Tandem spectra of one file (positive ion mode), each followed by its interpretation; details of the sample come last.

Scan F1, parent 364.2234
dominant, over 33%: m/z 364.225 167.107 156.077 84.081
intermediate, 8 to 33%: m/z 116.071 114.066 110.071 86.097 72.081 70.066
Best ion formula, uncertain: C19H30N3O4+. A better scan would help confirm this. Elutes at 46 s.
Annotated peaks: 364.225: precursor | 167.107: C10H15O2+ | 156.077: C6H10N3O2+ | 116.071: C5H10NO2+ | 114.066: C4H8N3O+ | 110.071: C5H8N3+ | 86.097: C5H12N+ | 84.081: C5H10N+ | 72.081: C4H10N+ | 70.066: C4H8N+

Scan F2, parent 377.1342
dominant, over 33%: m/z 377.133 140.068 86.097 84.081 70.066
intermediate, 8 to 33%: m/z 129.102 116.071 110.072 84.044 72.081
Best ion formula, uncertain: C16H22N2NaO7+. This ion alone may not settle the call. Elutes at 46 s.
Annotated peaks: 377.133: precursor | 140.068: C5H11NNaO2+ | 129.102: C6H13N2O+ | 116.071: C5H10NO2+ | 86.097: C5H12N+ | 84.081: C5H10N+ | 84.044: C4H6NO+ | 72.081: C4H10N+ | 70.066: C4H8N+

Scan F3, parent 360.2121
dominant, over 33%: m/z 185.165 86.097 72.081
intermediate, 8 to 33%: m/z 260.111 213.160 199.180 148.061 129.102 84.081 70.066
[M+H]+ of C16H29N3O6; a weak lead is Leu-Val-Glu, CC(C)CC(N)C(=O)NC(C(=O)NC(CCC(=O)O)C(=O)O)C(C)C or something close to it. Likely class: Polypeptides. Elutes at 48 s.
Ranked candidates for C16H29N3O6 [M+H]+: Leu-Val-Glu, CC(C)CC(N)C(=O)NC(C(=O)NC(CCC(=O)O)C(=O)O)C(C)C (8%) | Val-Leu-Glu, CC(C)CC(NC(=O)C(N)C(C)C)C(=O)NC(CCC(=O)O)C(=O)O (6%) | other (86%)
Annotated peaks: 260.111: C11H18NO6+ | 213.160: C11H21N2O2+ | 199.180: C11H23N2O+ | 185.165: C10H21N2O+ | 148.061: C5H10NO4+ | 129.102: C6H13N2O+ | 86.097: C5H12N+ | 84.081: C5H10N+ | 72.081: C4H10N+ | 70.066: C4H8N+

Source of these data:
Organism or sample type: Mus musculus
Mass spectrometer: Q Exactive
Preparation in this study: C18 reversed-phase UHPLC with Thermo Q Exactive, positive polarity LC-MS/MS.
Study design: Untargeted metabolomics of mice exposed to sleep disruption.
Strain: C57BL/6N
Treatment: sleep disruption (group not specified)
Method: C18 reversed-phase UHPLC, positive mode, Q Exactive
Study: ONR MouseStudy
